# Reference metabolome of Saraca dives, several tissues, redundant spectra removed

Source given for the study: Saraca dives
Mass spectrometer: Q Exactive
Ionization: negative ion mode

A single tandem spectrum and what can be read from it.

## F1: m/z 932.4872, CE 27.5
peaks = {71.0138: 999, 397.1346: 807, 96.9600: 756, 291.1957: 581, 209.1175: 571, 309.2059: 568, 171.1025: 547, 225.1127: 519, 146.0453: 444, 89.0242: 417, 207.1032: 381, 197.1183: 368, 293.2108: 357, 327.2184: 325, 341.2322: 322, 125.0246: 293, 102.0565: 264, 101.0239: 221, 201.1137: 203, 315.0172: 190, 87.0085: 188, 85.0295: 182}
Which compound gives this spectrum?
Low-mass fragments fit 125.0246 C6H5O3-, 102.0565 C4H8NO2-, 89.0242 C3H5O3-, 87.0085 C3H3O3-, 85.0295 C4H5O2-, 71.0138 C3H3O2-. Formula: undetermined. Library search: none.
